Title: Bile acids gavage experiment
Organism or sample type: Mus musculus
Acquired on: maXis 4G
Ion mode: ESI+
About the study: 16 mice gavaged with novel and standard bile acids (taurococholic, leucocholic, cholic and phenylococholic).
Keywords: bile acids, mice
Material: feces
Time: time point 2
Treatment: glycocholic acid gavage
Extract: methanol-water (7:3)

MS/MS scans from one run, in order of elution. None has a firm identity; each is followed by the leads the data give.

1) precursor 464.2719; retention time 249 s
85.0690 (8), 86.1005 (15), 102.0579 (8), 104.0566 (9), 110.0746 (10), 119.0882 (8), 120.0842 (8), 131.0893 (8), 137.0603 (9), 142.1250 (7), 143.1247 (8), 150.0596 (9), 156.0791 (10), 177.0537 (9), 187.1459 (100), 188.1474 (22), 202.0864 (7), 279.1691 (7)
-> Tentative composition C24H38N3O6+.

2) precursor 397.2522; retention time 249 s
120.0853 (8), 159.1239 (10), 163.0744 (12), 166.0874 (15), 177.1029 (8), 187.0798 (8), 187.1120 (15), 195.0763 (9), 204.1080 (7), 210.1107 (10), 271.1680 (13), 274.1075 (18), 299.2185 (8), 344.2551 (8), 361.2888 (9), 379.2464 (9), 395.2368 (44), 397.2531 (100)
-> Neutral losses: H2O to 379.2464.

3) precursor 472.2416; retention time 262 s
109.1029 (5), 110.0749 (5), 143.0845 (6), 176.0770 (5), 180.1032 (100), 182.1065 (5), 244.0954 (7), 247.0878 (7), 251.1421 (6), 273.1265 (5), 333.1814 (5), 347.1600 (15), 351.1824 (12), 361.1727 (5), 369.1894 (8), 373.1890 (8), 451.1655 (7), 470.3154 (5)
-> Tentative composition C25H34N3O6+.
Peak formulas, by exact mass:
143.0845 C11H11+
180.1032 C10H14NO2+
247.0878 C16H11N2O+
333.1814 C18H25N2O4+
347.1600 C18H23N2O5+
351.1824 C19H27O6+

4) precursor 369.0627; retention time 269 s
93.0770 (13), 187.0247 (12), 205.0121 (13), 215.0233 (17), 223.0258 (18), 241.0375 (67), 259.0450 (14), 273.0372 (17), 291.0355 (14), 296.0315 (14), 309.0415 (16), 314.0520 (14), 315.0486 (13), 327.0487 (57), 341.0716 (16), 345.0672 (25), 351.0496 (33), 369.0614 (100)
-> Neutral losses: CO to 341.0716.

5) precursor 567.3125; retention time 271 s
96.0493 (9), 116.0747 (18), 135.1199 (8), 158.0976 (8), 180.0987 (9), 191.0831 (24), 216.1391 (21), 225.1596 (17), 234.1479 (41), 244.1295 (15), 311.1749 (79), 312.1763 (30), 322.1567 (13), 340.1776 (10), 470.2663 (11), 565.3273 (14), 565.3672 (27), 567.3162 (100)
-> By mass alone: 158.0976 C11H12N+.

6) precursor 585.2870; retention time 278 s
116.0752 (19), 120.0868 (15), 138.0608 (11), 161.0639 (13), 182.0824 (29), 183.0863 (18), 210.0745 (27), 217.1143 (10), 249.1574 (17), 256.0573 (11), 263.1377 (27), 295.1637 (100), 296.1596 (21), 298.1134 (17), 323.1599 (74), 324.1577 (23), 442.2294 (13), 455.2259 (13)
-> C30H41N4O8+; most likely C30H40N4O8 as [M+H]+. No structure assigned. A better scan would help confirm this.
Peak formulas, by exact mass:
182.0824 C9H12NO3+
183.0863 C6H15O6+
256.0573 C9H10N3O6+
263.1377 C14H19N2O3+
296.1596 C14H22N3O4+
323.1599 C16H23N2O5+
442.2294 C21H34N2O8+•
455.2259 C21H33N3O8+•

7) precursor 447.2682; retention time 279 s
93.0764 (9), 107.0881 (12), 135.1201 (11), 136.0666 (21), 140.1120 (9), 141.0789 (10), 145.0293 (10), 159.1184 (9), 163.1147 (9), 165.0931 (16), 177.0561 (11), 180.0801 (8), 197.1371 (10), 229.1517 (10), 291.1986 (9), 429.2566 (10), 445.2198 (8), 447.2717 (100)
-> Tentative composition C24H40NaO6+. Another ion of the same compound would help confirm this.

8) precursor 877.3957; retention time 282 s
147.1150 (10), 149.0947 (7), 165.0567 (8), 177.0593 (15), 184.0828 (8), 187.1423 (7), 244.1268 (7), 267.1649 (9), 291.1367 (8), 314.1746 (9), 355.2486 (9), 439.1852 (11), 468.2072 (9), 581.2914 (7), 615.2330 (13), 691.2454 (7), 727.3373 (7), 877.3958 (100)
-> Tentative composition C42H66N2NaO12S2+. Another ion of the same compound would help confirm this.
Peak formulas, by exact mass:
149.0947 C8H14NaO+
165.0567 C12H7N+•
177.0593 C7H13O3S+
184.0828 C5H14NO6+
691.2454 C32H46NNaO10S2+•

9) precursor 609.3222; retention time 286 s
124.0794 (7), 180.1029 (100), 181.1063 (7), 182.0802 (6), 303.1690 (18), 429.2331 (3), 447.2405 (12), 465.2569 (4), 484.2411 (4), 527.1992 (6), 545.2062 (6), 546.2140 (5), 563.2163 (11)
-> C33H45N4O7+; most likely C33H44N4O7 as [M+H]+. No structure assigned.
Possible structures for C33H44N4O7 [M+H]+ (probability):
CCC1=C(C)C(Cc2[nH]c(Cc3[nH]c(CC4NC(=O)C(C)=C4CCO)c(C)c3CCC(=O)O)c(CCC(=O)O)c2C)NC1=O: 0.30
CC=C1C(=O)NC(Cc2[nH]c(Cc3[nH]c(=CC4NC(=O)C(C)C4CC)c(=CO)c3CCC(=O)O)c(CCC(=O)O)c2C)C1C: 0.04
CCC1C(=O)NC(Cc2[nH]c(Cc3[nH]c(C=C4NC(=O)C(C)C4CC)c(C)c3CCC(=O)O)c(CCC(=O)O)c2C)C1=CO: 0.04
something else: 0.62
Peak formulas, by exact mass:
180.1029 C10H14NO2+

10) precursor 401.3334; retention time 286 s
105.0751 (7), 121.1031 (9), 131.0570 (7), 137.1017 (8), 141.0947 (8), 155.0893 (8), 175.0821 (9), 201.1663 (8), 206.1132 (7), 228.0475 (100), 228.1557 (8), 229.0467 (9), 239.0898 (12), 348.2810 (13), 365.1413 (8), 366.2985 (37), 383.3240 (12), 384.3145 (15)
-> Neutral losses: H2O to 383.3240, H2O + NH3 to 366.2985.

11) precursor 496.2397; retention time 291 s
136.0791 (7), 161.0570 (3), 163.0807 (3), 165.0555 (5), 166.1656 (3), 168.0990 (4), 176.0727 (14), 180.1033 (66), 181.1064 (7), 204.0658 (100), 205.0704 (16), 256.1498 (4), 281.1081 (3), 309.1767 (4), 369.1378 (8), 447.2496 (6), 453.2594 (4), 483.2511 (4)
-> Tentative composition C27H34N3O6+.
Peak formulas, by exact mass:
165.0555 C9H9O3+
168.0990 C4H14N3O4+
180.1033 C10H14NO2+
204.0658 C11H10NO3+
256.1498 C8H22N3O6+

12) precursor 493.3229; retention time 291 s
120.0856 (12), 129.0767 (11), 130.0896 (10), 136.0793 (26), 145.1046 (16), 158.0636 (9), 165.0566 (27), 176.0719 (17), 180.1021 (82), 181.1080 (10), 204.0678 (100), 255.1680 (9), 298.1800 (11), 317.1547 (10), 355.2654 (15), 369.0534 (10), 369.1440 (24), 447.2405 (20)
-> Tentative composition C27H45N2O6+. A better scan would help confirm this.
Peak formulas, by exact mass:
165.0566 C12H7N+•
176.0719 C10H10NO2+
180.1021 C10H14NO2+
204.0678 C14H8N2+•
298.1800 C16H26O5+•
355.2654 C24H35O2+

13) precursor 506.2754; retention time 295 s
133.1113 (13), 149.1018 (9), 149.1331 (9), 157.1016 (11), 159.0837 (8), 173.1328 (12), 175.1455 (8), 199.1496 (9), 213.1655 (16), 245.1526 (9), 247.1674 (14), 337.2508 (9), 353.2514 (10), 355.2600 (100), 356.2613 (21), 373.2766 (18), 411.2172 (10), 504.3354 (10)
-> C24H44NO8S+; most likely C24H40O8S as [M+NH4]+. No structure assigned.

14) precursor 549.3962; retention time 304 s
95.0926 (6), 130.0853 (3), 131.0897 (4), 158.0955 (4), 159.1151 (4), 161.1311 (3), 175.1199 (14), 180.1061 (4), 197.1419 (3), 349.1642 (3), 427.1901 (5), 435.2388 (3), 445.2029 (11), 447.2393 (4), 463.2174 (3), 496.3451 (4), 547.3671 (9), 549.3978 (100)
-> Composition C30H53N4O5+; not identified further. A better scan would help confirm this.

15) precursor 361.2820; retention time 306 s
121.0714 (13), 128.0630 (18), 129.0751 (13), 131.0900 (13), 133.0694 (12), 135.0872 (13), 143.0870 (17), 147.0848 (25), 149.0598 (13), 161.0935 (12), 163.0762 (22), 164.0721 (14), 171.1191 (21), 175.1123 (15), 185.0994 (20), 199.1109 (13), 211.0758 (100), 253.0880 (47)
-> By mass alone: 143.0870 C11H11+.

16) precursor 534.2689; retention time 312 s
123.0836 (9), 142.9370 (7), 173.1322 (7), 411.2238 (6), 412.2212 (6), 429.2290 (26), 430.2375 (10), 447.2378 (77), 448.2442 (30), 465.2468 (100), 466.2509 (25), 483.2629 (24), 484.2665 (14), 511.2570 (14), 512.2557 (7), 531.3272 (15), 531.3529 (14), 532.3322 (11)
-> Formula candidates: C25H44NO9S+ (69% of fragment height).

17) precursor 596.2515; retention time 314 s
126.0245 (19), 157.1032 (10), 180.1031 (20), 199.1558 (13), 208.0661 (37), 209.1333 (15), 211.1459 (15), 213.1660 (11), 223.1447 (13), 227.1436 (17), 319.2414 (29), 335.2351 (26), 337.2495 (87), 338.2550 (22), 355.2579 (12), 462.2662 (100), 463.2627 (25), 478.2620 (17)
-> Tentatively 3-Sulfocholyltaurine, CC(CCC(=O)NCCS(=O)(=O)O)C1CCC2C3C(O)CC4CC(OS(=O)(=O)O)CCC4(C)C3CC(O)C12C or a related isomer (C26H45NO10S2, [M+H]+). Class: Steroids and steroid derivatives.
Possible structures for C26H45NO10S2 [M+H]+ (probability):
3-Sulfocholyltaurine, CC(CCC(=O)NCCS(=O)(=O)O)C1CCC2C3C(O)CC4CC(OS(=O)(=O)O)CCC4(C)C3CC(O)C12C: 0.40
CC(CCC(=O)NCCS(=O)(=O)O)C1CCC2C3C(OS(=O)(=O)O)CC4CC(O)CCC4(C)C3CC(O)C12C: 0.13
CC(CCC(=O)NCCS(=O)(=O)O)C1CCC2C3C(OS(=O)(=O)O)C(O)C4CC(O)CCC4(C)C3CCC12C: 0.06
something else: 0.41
Peak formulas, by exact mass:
180.1031 C10H14NO2+
209.1333 C16H17+
213.1660 C13H25S+
227.1436 C16H19O+
319.2414 C24H31+
335.2351 C24H31O+
478.2620 C22H40NO10+

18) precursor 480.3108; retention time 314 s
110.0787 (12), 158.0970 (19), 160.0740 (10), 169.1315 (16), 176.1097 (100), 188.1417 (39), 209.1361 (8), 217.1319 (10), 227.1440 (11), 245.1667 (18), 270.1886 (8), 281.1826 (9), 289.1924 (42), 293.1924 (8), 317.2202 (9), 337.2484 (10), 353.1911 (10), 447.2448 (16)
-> Tentative composition C27H46NO4S+. A better scan would help confirm this.
Peak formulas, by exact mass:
158.0970 C11H12N+
176.1097 C8H18NOS+
209.1361 C13H21S+
227.1440 C16H19O+
270.1886 C15H28NOS+
293.1924 C18H29OS+

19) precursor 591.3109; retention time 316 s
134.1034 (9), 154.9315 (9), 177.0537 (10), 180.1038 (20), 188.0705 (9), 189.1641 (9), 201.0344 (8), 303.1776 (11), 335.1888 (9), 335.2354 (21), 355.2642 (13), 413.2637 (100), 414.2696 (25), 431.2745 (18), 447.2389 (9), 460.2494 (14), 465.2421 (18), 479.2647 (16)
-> Tentative composition C30H48NaO10+.
Peak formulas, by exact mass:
189.1641 C14H21+
303.1776 C13H28NaO6+
335.2354 C22H32NaO+
355.2642 C24H35O2+
413.2637 C24H38NaO4+
431.2745 C24H40NaO5+

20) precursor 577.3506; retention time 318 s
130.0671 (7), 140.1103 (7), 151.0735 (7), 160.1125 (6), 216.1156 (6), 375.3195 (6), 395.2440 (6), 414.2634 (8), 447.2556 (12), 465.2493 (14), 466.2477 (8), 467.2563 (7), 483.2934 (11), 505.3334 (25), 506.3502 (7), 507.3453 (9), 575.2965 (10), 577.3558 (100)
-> By mass alone: 160.1125 C11H14N+.

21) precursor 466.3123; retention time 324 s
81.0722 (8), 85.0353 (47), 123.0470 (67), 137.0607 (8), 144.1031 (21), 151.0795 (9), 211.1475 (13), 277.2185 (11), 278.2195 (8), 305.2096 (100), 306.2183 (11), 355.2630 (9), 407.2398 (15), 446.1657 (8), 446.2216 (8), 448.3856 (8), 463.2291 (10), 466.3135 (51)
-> C26H44NO6+; most likely C26H43NO6 as [M+H]+. No structure assigned.
Possible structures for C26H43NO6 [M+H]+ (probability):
C[N+](C)(C)CC(CC(=O)[O-])OC(=O)CCCCCCCCCCCCc1cc(O)cc(O)c1 (in silico): 0.18
something else: 0.82
Peak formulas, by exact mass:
137.0607 C8H9O2+
144.1031 C7H14NO2+
211.1475 C16H19+
277.2185 C18H29O2+
305.2096 C19H29O3+
306.2183 C19H30O3+•
355.2630 C24H35O2+
466.3135 precursor

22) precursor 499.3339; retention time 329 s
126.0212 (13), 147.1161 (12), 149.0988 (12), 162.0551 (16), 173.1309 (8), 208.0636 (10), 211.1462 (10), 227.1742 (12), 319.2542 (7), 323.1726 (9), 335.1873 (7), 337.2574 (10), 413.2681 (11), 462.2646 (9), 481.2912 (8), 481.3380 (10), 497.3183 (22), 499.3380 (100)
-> Tentative composition C24H52O8P+. The call may need more than this one scan.

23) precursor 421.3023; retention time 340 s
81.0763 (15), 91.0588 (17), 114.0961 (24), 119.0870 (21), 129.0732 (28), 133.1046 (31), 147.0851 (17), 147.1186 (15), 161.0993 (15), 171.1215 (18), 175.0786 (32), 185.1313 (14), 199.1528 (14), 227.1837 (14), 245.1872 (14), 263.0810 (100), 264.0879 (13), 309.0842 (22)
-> By mass alone: 119.0870 C9H11+.

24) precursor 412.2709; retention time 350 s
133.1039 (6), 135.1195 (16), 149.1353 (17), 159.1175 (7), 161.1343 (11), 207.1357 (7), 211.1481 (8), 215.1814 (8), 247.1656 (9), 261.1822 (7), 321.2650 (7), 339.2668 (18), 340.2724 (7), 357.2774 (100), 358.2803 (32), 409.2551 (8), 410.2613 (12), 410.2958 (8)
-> By mass alone: 159.1175 C12H15+.

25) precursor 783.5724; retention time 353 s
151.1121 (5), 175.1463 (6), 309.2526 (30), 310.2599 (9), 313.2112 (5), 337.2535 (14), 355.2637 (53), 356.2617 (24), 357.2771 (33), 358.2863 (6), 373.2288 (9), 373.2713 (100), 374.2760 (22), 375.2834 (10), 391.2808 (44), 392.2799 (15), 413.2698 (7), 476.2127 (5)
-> Tentative composition C48H79O8+. The call may need more than this one scan.
